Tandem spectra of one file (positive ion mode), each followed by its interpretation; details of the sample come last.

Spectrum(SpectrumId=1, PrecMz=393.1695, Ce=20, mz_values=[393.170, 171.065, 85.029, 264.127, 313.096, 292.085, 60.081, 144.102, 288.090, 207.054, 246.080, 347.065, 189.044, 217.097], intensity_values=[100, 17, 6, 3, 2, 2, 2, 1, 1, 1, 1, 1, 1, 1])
Ion C16H29N2O7S+, likely [M+H]+ of C16H28N2O7S; structure open. Likely class: Carboxylic acids and derivatives.
Peak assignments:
m/z 393.170 C16H29N2O7S+ (precursor)
m/z 292.085 C11H18NO6S+
m/z 288.090 C12H18NO5S+
m/z 264.127 C11H22NO4S+
m/z 246.080 C10H16NO4S+
m/z 171.065 C8H11O4+
m/z 144.102 C7H14NO2+
m/z 85.029 C4H5O2+
m/z 60.081 C3H10N+
Structure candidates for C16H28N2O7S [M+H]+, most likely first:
CC(=O)NC(CSC(C)CC(=O)OC(CC(=O)[O-])C[N+](C)(C)C)C(=O)O (in silico) 0.15
CC(=O)NC(CSCC(C)C(=O)OC(CC(=O)[O-])C[N+](C)(C)C)C(=O)O (in silico) 0.04
other 0.81

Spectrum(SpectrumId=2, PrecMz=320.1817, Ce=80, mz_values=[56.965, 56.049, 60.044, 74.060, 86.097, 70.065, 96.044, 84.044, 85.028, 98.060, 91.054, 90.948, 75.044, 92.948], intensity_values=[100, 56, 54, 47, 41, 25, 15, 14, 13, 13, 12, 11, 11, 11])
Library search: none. No formula scored well. Fragments with one fitting formula: 98.060 C5H8NO+, 96.044 C5H6NO+, 91.054 C7H7+, 86.097 C5H12N+, 85.028 C4H5O2+, 84.044 C4H6NO+, 75.044 C3H7O2+, 74.060 C3H8NO+, 70.065 C4H8N+, 60.044 C2H6NO+, 56.049 C3H6N+. Often a marker: 86.097 (leucine or isoleucine immonium), 70.065 (proline immonium); isomers are possible.

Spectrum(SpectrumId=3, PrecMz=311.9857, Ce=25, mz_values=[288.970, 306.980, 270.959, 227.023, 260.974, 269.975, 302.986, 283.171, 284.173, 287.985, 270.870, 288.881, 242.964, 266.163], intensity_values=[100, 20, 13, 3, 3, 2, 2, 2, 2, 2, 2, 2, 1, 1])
Reads as inorganic or metal-containing ion.

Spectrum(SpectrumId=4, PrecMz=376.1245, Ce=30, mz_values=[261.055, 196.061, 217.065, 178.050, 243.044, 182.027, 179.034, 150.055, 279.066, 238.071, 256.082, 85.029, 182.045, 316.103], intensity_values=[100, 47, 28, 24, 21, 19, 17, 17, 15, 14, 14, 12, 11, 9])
Ion C15H22NO10+, likely [M+H]+ of C15H21NO10; structure open.

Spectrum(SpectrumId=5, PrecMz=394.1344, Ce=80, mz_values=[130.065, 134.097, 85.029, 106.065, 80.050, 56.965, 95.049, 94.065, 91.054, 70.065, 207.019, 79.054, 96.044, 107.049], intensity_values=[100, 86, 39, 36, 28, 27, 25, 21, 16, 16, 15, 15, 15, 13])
Best ion formula, uncertain: C15H24NO11+. Another ion of the same compound would help confirm this.
Peak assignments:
m/z 134.097 C9H12N+
m/z 130.065 C9H8N+
m/z 107.049 C7H7O+
m/z 106.065 C7H8N+
m/z 96.044 C5H6NO+
m/z 95.049 C6H7O+
m/z 94.065 C6H8N+
m/z 91.054 C7H7+
m/z 85.029 C4H5O2+
m/z 80.050 C5H6N+
m/z 79.054 C6H7+
m/z 70.065 C4H8N+

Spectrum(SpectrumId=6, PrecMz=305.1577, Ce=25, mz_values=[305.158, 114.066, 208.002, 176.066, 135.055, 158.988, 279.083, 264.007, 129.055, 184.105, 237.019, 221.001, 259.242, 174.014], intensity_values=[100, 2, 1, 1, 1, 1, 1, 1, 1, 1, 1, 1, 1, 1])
Best ion formula, uncertain: C12H26NaO7+. This scan alone may not settle the call.

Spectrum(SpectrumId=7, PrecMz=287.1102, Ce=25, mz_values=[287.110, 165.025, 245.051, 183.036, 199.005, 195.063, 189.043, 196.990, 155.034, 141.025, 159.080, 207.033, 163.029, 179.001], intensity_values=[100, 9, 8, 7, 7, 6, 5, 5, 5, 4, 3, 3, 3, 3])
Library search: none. No formula scored well.

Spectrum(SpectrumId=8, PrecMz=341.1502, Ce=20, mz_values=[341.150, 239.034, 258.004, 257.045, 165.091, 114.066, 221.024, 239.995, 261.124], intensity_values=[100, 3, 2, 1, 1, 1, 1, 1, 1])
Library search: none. No formula scored well. Fragments with one fitting formula: 165.091 C10H13O2+, 114.066 C4H8N3O+.

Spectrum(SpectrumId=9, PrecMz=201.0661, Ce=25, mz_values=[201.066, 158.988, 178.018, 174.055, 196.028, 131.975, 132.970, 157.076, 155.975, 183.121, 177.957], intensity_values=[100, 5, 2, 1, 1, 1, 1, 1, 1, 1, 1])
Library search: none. No formula scored well. Losses from the precursor: HCN to 174.055, CO2 to 157.076. Fragments with one fitting formula: 157.076 C10H9N2+.

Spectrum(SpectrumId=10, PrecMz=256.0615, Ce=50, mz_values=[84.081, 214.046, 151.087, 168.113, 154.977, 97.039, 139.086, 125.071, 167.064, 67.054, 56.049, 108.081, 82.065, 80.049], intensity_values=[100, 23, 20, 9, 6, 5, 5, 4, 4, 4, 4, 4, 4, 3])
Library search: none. No formula scored well. Fragments with one fitting formula: 151.087 C8H11N2O+.

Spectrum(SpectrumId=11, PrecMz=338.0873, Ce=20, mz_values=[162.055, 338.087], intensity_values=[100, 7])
Best ion formula, uncertain: C15H16NO8+. This scan alone may not settle the call.
Peak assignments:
m/z 338.087 C15H16NO8+ (precursor)
m/z 162.055 C9H8NO2+
Structure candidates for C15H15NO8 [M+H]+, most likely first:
O=C(O)C1OC(Oc2cc(O)c3ncccc3c2)C(O)C(O)C1O 0.13
O=C(O)C1OC(Oc2cnc3c(O)cccc3c2)C(O)C(O)C1O 0.06
O=C(O)C1OC(Oc2ccnc3c(O)cccc23)C(O)C(O)C1O 0.05
O=C(O)C1OC(Oc2ccc3cccnc3c2O)C(O)C(O)C1O 0.04
other 0.72

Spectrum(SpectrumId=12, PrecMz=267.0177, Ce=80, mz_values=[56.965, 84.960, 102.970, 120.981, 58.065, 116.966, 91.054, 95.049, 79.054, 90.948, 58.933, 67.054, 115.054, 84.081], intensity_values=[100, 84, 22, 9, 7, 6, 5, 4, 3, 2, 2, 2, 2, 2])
Likely calcium adduct ion: CaC10H11O6+. This scan alone may not settle the call.

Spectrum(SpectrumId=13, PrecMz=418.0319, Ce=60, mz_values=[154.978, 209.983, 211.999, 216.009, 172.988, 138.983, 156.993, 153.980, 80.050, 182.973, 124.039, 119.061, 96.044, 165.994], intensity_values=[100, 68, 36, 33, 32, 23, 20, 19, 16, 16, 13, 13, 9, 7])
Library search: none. Candidate ion formulas, none certain: C15H11F3N3O6S+, score 0.19; C14H14Cl2N5O6+, score 0.09. Fragments with one fitting formula: 124.039 C6H6NO2+, 119.061 C7H7N2+, 96.044 C5H6NO+, 80.050 C5H6N+.

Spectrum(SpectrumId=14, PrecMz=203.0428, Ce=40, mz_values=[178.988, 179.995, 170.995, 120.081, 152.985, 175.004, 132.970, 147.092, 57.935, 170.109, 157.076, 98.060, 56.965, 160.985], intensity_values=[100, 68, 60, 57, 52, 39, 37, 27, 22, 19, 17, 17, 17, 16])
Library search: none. No formula scored well.

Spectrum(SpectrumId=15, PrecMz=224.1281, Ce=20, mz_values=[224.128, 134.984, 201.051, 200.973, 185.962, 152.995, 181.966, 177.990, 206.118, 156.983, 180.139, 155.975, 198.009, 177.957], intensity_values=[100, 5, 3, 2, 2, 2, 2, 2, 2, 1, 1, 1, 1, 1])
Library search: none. No formula scored well. Losses from the precursor: H2O to 206.118, CO2 to 180.139.

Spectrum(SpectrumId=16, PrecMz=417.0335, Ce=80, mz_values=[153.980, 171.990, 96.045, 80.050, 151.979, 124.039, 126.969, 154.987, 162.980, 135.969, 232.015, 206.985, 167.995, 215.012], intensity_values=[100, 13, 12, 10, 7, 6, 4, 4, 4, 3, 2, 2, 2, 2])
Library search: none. Candidate ion formulas, none certain: C11H16N4NaO8P2+, score 0.32. Fragments with one fitting formula: 124.039 C6H6NO2+, 96.045 C5H6NO+, 80.050 C5H6N+.

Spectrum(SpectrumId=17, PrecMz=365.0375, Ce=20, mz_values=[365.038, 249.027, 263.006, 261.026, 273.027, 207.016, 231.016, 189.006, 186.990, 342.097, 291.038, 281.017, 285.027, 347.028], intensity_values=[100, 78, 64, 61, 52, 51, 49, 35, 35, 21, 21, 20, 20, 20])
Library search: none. No formula scored well. Losses from the precursor: H2O to 347.028, C2H2O3 to 291.038, C6H8O6 to 189.006.

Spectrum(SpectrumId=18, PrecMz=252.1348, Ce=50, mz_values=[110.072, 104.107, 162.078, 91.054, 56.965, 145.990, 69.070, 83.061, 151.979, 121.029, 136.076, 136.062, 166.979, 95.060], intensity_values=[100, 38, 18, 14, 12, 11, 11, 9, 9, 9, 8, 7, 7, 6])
Ion C12H18N3O3+, likely [M+H]+ of C12H17N3O3; structure open. Likely class: Carboxylic acids and derivatives. This scan alone may not settle the call.
Peak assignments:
m/z 136.076 C8H10NO+
m/z 121.029 C7H5O2+
m/z 110.072 C5H8N3+
m/z 104.107 C5H14NO+
m/z 95.060 C5H7N2+
m/z 91.054 C7H7+
m/z 83.061 C4H7N2+
m/z 69.070 C5H9+

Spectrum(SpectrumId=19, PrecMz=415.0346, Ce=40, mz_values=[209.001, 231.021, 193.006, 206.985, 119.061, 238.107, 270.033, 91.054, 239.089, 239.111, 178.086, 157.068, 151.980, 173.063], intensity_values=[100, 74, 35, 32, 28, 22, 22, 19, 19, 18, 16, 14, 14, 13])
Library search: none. No formula scored well. Fragments with one fitting formula: 119.061 C7H7N2+, 91.054 C7H7+. Often a marker: 91.054 (benzyl or tropylium); isomers are possible.

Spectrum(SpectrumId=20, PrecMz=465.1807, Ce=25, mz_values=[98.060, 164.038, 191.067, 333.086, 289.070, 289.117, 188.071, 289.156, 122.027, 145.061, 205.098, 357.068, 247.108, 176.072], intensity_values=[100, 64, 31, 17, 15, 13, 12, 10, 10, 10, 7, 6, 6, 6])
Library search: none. Candidate ion formulas, none certain: C21H29N4O6S+, score 0.26. Fragments with one fitting formula: 145.061 C5H9N2O3+, 98.060 C5H8NO+.

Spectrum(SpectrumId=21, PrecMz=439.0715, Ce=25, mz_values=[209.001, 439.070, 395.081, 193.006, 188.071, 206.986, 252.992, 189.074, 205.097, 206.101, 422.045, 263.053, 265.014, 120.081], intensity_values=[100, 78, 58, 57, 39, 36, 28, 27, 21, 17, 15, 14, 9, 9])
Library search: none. No formula scored well. Losses from the precursor: NH3 to 422.045, CO2 to 395.081. Fragments with one fitting formula: 120.081 C8H10N+.

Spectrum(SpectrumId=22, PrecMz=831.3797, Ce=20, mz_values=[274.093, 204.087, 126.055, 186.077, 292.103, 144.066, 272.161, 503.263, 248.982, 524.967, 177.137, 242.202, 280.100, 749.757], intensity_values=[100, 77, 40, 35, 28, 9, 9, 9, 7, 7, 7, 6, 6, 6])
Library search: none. No formula scored well. Fragments with one fitting formula: 144.066 C6H10NO3+, 126.055 C6H8NO2+.

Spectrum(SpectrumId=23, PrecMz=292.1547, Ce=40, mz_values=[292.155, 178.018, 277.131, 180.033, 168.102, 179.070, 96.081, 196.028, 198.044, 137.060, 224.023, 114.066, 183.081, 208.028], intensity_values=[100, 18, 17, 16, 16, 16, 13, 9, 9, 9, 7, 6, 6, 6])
Ion C16H22NO4+, likely [M+H]+ of C16H21NO4; structure open.
Peak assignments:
m/z 292.155 C16H22NO4+ (precursor)
m/z 277.131 C15H19NO4+•
m/z 183.081 C13H11O+
m/z 179.070 C10H11O3+
m/z 168.102 C9H14NO2+
m/z 137.060 C8H9O2+
m/z 96.081 C6H10N+

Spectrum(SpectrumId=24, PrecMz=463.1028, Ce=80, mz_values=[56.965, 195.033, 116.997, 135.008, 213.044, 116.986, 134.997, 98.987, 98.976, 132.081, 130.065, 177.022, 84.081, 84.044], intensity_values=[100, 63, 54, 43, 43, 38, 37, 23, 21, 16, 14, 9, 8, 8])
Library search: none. No formula scored well. Fragments with one fitting formula: 132.081 C9H10N+, 130.065 C9H8N+, 84.081 C5H10N+, 84.044 C4H6NO+.

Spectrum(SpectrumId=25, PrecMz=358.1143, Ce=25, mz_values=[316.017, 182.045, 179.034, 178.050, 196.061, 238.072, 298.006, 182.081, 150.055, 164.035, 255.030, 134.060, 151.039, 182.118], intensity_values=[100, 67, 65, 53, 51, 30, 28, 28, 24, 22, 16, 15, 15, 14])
Best ion formula, uncertain: C15H20NO9+. This scan alone may not settle the call.
Peak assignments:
m/z 238.072 C11H12NO5+
m/z 196.061 C9H10NO4+
m/z 182.118 C10H16NO2+
m/z 182.081 C9H12NO3+
m/z 182.045 C8H8NO4+
m/z 179.034 C9H7O4+
m/z 178.050 C9H8NO3+
m/z 164.035 C8H6NO3+
m/z 151.039 C8H7O3+
m/z 150.055 C8H8NO2+
m/z 134.060 C8H8NO+
Structure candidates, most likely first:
CC(=O)OCC(OC(C)=O)C(O)C1OC(C(=O)O)=CC2OC(C)=NC21 as [M+H]+ 0.12
CC(=O)OCC(O)C(OC(C)=O)C1OC(C(=O)O)=CC2OC(C)=NC21 as [M+H]+ 0.12
CC(=O)NC1C(O)CC(O)(C(=O)O)OC1C(OC(C)=O)C(O)COC(C)=O as [M+H-2H2O]+ 0.04
other 0.72

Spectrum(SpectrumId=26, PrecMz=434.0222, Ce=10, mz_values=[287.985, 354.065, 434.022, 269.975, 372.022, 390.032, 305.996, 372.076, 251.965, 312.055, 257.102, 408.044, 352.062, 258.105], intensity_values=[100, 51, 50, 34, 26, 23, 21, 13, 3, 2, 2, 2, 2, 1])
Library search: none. No formula scored well. Losses from the precursor: CO2 to 390.032, SO3 to 354.065.

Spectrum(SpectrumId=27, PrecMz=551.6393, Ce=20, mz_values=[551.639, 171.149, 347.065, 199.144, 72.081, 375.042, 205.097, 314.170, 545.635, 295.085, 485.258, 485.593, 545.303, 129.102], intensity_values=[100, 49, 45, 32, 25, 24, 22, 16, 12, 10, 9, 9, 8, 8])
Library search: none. No formula scored well. Fragments with one fitting formula: 171.149 C9H19N2O+, 129.102 C6H13N2O+, 72.081 C4H10N+.

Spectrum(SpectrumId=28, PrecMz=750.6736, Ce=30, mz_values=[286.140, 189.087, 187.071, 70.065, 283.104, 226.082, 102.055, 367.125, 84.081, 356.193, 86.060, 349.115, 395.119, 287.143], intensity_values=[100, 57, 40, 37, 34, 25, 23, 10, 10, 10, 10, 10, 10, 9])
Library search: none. No formula scored well. Fragments with one fitting formula: 102.055 C4H8NO2+, 86.060 C4H8NO+, 84.081 C5H10N+, 70.065 C4H8N+. Often a marker: 70.065 (proline immonium); isomers are possible.

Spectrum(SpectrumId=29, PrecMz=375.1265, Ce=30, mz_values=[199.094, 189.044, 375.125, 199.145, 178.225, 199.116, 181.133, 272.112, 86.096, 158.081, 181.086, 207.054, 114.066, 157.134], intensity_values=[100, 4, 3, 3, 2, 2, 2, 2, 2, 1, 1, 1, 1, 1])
Best ion formula, uncertain: C14H24NaO10+. The call may need more than this one scan.
Peak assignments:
m/z 375.125 C14H24NaO10+ (precursor)
m/z 199.094 C8H16NaO4+

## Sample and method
Species named by the depositors: Homo sapiens
Title: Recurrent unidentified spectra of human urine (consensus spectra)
